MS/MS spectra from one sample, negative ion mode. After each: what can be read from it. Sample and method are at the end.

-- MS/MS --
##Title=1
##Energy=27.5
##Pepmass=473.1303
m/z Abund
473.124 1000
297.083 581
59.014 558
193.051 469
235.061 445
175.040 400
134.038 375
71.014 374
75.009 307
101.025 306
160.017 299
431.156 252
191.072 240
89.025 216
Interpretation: Ranked ion formulas (unconfirmed): C20H25O13- 0.80. If C20H25O13-: fragments: 297.083 C10H17O10-, 235.061 C12H11O5-, 193.051 C10H9O4-, 191.072 C11H11O3-, 175.040 C10H7O3-, 101.025 C4H5O3-, 89.025 C3H5O3-, 75.009 C2H3O3-, 71.014 C3H3O2-, 59.014 C2H3O2-.

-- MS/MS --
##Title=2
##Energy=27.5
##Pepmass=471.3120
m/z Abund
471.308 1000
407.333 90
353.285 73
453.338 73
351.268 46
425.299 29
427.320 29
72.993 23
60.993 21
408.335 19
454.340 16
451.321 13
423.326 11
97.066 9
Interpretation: Low-mass fragments fit 97.066 C6H9O-, 72.993 C2HO3-.

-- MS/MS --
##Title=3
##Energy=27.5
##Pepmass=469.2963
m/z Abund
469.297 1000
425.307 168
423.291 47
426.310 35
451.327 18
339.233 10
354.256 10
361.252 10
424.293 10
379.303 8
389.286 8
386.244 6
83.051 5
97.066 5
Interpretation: Ion formula probably C29H41O5-.
Fragment ions: 339.233 C23H31O2- loss of C6H10O3; 389.286 C28H37O- loss of CH4O4; 423.291 C28H39O3- loss of CH2O2; 425.307 C28H41O3- loss of CO2; 469.297 precursor

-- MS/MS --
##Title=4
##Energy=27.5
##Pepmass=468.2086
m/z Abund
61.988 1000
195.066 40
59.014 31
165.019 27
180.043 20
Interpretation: Ranked ion formulas (unconfirmed): C19H34NO12- 0.86; C20H38NO7S2- 0.10.

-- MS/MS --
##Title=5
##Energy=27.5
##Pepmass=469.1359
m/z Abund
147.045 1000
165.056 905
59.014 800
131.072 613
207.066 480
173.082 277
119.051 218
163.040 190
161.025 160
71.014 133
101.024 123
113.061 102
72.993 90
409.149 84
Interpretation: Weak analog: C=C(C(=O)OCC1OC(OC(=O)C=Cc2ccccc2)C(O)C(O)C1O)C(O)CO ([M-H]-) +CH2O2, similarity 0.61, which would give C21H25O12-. Ranked ion formulas (unconfirmed): C22H21N4O8- 0.46. Low-mass fragments fit 173.082 C8H13O4-, 131.072 C6H11O3-, 113.061 C6H9O2-, 101.024 C4H5O3-, 72.993 C2HO3-, 71.014 C3H3O2-, 59.014 C2H3O2-.

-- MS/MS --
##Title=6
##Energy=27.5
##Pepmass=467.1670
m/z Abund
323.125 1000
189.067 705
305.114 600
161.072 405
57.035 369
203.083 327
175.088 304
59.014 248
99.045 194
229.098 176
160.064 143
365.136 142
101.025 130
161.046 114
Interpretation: Ion formula probably C21H27N2O10-.
Fragment ions: 57.035 C3H5O-; 59.014 C2H3O2-; 99.045 C5H7O2-; 101.025 C4H5O3-; 160.064 C9H8N2O-•; 161.046 C6H9O5-; 161.072 C9H9N2O-; 175.088 C10H11N2O-; 189.067 C10H9N2O2-; 203.083 C11H11N2O2-; 229.098 C13H13N2O2-; 305.114 C15H17N2O5- loss of C6H10O5; 323.125 C15H19N2O6- loss of C6H8O4; 365.136 C17H21N2O7- loss of C4H6O3

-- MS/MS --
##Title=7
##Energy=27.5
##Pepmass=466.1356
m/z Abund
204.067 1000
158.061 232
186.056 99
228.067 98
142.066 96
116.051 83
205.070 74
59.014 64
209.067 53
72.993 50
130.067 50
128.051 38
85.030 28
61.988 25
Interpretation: Ranked ion formulas (unconfirmed): C21H24NO11- 0.80. Top candidate: [M-H]- of C21H25NO11. If C21H24NO11-: main product ions: 228.067 C13H10NO3-, 209.067 C7H13O7-, 204.067 C11H10NO3-, 186.056 C11H8NO2-, 158.061 C10H8NO-, 142.066 C10H8N-, 130.067 C9H8N-, 116.051 C8H6N-, 72.993 C2HO3-, 59.014 C2H3O2-.

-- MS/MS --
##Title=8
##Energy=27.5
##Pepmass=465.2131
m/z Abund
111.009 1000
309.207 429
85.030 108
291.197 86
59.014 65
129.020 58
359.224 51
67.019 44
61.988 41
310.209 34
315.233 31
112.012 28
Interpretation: Ranked ion formulas (unconfirmed): C24H33O9- 0.78; C25H29N4O5- 0.09. If C24H33O9-: peaks explained: 359.224 C22H31O4-, 309.207 C18H29O4-, 291.197 C18H27O3-, 129.020 C5H5O4-, 111.009 C5H3O3-, 85.030 C4H5O2-, 67.019 C4H3O-, 59.014 C2H3O2-.

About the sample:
Organism listed for the study: Ziziphus jujuba
Instrument: Q Exactive
Dataset: Reference metabolome of Ziziphus jujuba, several tissues, redundant spectra removed
